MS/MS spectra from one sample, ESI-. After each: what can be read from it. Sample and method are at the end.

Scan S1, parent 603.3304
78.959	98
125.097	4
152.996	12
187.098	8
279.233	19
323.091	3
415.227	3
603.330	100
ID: Tentative composition C30H52O10P-.
Assigned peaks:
- 78.959 = O3P-
- 125.097 = C8H13O-
- 152.996 = C3H6O5P-
- 187.098 = C9H15O4-
- 279.233 = C18H31O2-
- 603.330 = C30H52O10P- precursor

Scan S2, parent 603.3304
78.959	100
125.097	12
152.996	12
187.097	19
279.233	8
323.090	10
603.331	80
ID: Tentative composition C30H52O10P-.
Assigned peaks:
- 78.959 = O3P-
- 125.097 = C8H13O-
- 152.996 = C3H6O5P-
- 187.097 = C9H15O4-
- 279.233 = C18H31O2-
- 323.090 = C12H20O8P-
- 603.331 = C30H52O10P- precursor

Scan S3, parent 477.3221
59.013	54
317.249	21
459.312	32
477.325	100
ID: C28H45O6-; most likely C28H46O6 as [M-H]-. No structure assigned.
Possible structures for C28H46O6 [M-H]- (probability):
- CCCCCCCCC=CC=C(C)C1OC(=O)CC(O)CCC(C)(O)C(OC(C)=O)C=CC1C (8%)
- CCC(O)C(C)C=CCC(C)C=CC=C(C)C1OC(=O)CC(O)CCC(C)(O)C(O)C=CC1C (in silico) (6%)
- CC1=CC=CCC(C2CCCC2C(=O)O)OC(=O)CC(O)C(C)CC(C)CC(C)CC(C)C1O (3%)
- none of these (83%)
Assigned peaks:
- 59.013 = C2H3O2-
- 317.249 = C21H33O2- loss of C7H12O4
- 459.312 = C28H43O5- loss of H2O
- 477.325 = C28H45O6- precursor

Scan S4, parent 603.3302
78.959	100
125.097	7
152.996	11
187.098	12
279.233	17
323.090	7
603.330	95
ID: Tentative composition C30H52O10P-.
Assigned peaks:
- 78.959 = O3P-
- 125.097 = C8H13O-
- 152.996 = C3H6O5P-
- 187.098 = C9H15O4-
- 279.233 = C18H31O2-
- 323.090 = C12H20O8P-
- 603.330 = C30H52O10P- precursor

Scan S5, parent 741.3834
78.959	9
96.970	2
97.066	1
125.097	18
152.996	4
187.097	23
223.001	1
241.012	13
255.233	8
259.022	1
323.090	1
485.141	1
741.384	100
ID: Probably PI 25:1;O2, C34H63O15P, as [M-H]-.
Assigned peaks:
- 78.959 = O3P-
- 96.970 = H2O4P-
- 125.097 = C8H13O-
- 152.996 = C3H6O5P-
- 187.097 = C9H15O4-
- 223.001 = C6H8O7P-
- 241.012 = C6H10O8P-
- 255.233 = C16H31O2-
- 741.384 = C34H62O15P- precursor

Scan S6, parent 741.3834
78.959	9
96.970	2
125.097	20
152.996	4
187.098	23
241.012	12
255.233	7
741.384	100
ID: Probably PI 25:1;O2, C34H63O15P, as [M-H]-.
Assigned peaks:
- 78.959 = O3P-
- 96.970 = H2O4P-
- 125.097 = C8H13O-
- 152.996 = C3H6O5P-
- 187.098 = C9H15O4-
- 241.012 = C6H10O8P-
- 255.233 = C16H31O2-
- 741.384 = C34H62O15P- precursor

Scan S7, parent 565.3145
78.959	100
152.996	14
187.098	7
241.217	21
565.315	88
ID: Tentatively the lipid PA 24:1;O2 (C27H51O10P, [M-H]-).
Assigned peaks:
- 78.959 = O3P-
- 152.996 = C3H6O5P-
- 187.098 = C9H15O4-
- 241.217 = C15H29O2-
- 565.315 = C27H50O10P- precursor

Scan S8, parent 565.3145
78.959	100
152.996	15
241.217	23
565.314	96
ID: Tentatively the lipid PA 24:1;O2 (C27H51O10P, [M-H]-).
Assigned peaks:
- 78.959 = O3P-
- 152.996 = C3H6O5P-
- 241.217 = C15H29O2-
- 565.314 = C27H50O10P- precursor

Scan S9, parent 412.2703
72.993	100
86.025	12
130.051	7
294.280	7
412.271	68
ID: Tentative composition C22H38NO6-.
Assigned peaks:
- 72.993 = C2HO3-
- 86.025 = C3H4NO2-
- 130.051 = C5H8NO3-
- 294.280 = C19H36NO- loss of C3H2O5
- 412.271 = C22H38NO6- precursor

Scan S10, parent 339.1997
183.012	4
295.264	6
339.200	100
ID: C19H31O3S-; most likely C19H32O3S as [M-H]-. No structure assigned.

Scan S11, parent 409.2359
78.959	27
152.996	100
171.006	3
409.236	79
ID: Probably LPA 16:0, C19H39O7P, as [M-H]-.
Assigned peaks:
- 78.959 = O3P-
- 152.996 = C3H6O5P-
- 409.236 = C19H38O7P- precursor

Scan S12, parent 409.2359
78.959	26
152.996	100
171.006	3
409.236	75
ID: Probably LPA 16:0, C19H39O7P, as [M-H]-.
Assigned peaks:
- 78.959 = O3P-
- 152.996 = C3H6O5P-
- 409.236 = C19H38O7P- precursor

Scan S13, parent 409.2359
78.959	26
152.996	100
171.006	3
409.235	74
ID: Probably LPA 16:0, C19H39O7P, as [M-H]-.
Assigned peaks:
- 78.959 = O3P-
- 152.996 = C3H6O5P-
- 409.235 = C19H38O7P- precursor

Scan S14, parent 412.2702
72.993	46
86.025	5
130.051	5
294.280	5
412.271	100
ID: Tentative composition C22H38NO6-.
Assigned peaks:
- 72.993 = C2HO3-
- 86.025 = C3H4NO2-
- 130.051 = C5H8NO3-
- 294.280 = C19H36NO- loss of C3H2O5
- 412.271 = C22H38NO6- precursor

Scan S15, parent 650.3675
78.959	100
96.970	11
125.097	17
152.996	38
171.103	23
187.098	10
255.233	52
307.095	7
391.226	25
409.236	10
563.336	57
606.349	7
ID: Probably PS 25:1;O, C31H58NO11P, as [M-H]-.
Assigned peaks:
- 78.959 = O3P-
- 96.970 = H2O4P-
- 125.097 = C8H13O-
- 152.996 = C3H6O5P-
- 171.103 = C9H15O3-
- 187.098 = C9H15O4-
- 255.233 = C16H31O2-
- 307.095 = C12H20O7P-
- 391.226 = C19H36O6P-
- 409.236 = C19H38O7P-
- 563.336 = C28H52O9P- loss of C3H5NO2

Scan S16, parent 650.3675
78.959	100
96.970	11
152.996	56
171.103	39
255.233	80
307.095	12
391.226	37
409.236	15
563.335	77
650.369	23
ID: Probably PS 25:1;O, C31H58NO11P, as [M-H]-.
Assigned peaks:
- 78.959 = O3P-
- 96.970 = H2O4P-
- 152.996 = C3H6O5P-
- 171.103 = C9H15O3-
- 255.233 = C16H31O2-
- 307.095 = C12H20O7P-
- 391.226 = C19H36O6P-
- 409.236 = C19H38O7P-
- 563.335 = C28H52O9P- loss of C3H5NO2
- 650.369 = C31H57NO11P- precursor

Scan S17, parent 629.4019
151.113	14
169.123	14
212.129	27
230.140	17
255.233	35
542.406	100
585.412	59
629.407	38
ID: C32H57N2O10-; most likely C32H58N2O10 as [M-H]-. No structure assigned.
Assigned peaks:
- 151.113 = C10H15O-
- 169.123 = C10H17O2-
- 212.129 = C11H18NO3-
- 230.140 = C11H20NO4-
- 255.233 = C16H31O2-
- 542.406 = C30H56NO7- loss of C2HNO3
- 585.412 = C31H57N2O8- loss of CO2
- 629.407 = C32H57N2O10- precursor

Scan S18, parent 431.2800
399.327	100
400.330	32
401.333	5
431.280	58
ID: Composition C26H39O5-; not identified further. A better scan would help confirm this. Some main peaks are unassigned, so the spectrum may be mixed.

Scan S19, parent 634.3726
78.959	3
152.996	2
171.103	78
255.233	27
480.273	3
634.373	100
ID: C31H57NO10P-; most likely C31H58NO10P as [M-H]-. No structure assigned. Likely class: Glycerophospholipids.
Possible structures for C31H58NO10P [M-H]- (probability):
- CCCCCCCCCCCCCCCC(=O)OCC(COP(=O)(O)OCCNC=O)OC(=O)CCCCCCCC=O (in silico) (10%)
- none of these (90%)
Assigned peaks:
- 171.103 = C9H15O3-
- 255.233 = C16H31O2-
- 480.273 = C22H43NO8P- loss of C9H14O2
- 634.373 = C31H57NO10P- precursor

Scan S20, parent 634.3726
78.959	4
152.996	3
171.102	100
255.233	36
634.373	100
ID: C31H57NO10P-; most likely C31H58NO10P as [M-H]-. No structure assigned.
Possible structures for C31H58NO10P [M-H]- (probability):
- CCCCCCCCCCCCCCCC(=O)OCC(COP(=O)(O)OCCNC=O)OC(=O)CCCCCCCC=O (in silico) (10%)
- none of these (90%)
Assigned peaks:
- 78.959 = O3P-
- 171.102 = C9H15O3-
- 255.233 = C16H31O2-
- 634.373 = C31H57NO10P- precursor

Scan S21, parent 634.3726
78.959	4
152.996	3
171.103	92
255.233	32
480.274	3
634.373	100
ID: C31H57NO10P-; most likely C31H58NO10P as [M-H]-. No structure assigned.
Possible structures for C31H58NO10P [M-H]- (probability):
- CCCCCCCCCCCCCCCC(=O)OCC(COP(=O)(O)OCCNC=O)OC(=O)CCCCCCCC=O (in silico) (10%)
- none of these (90%)
Assigned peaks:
- 78.959 = O3P-
- 171.103 = C9H15O3-
- 255.233 = C16H31O2-
- 634.373 = C31H57NO10P- precursor

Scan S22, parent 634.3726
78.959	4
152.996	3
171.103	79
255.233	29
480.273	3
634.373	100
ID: C31H57NO10P-; most likely C31H58NO10P as [M-H]-. No structure assigned. Likely class: Glycerophospholipids.
Possible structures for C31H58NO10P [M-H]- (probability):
- CCCCCCCCCCCCCCCC(=O)OCC(COP(=O)(O)OCCNC=O)OC(=O)CCCCCCCC=O (in silico) (10%)
- none of these (90%)
Assigned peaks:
- 78.959 = O3P-
- 171.103 = C9H15O3-
- 255.233 = C16H31O2-
- 480.273 = C22H43NO8P- loss of C9H14O2
- 634.373 = C31H57NO10P- precursor

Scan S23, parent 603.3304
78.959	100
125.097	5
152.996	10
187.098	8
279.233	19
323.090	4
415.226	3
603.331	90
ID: Tentative composition C30H52O10P-.
Assigned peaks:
- 78.959 = O3P-
- 125.097 = C8H13O-
- 152.996 = C3H6O5P-
- 187.098 = C9H15O4-
- 279.233 = C18H31O2-
- 323.090 = C12H20O8P-
- 603.331 = C30H52O10P- precursor

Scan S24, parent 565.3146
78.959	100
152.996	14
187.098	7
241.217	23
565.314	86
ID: Tentatively the lipid PA 24:1;O2 (C27H51O10P, [M-H]-).
Assigned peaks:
- 78.959 = O3P-
- 152.996 = C3H6O5P-
- 187.098 = C9H15O4-
- 241.217 = C15H29O2-
- 565.314 = C27H50O10P- precursor

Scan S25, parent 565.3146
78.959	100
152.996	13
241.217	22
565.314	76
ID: Tentatively the lipid PA 24:1;O2 (C27H51O10P, [M-H]-).
Assigned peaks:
- 78.959 = O3P-
- 152.996 = C3H6O5P-
- 241.217 = C15H29O2-
- 565.314 = C27H50O10P- precursor
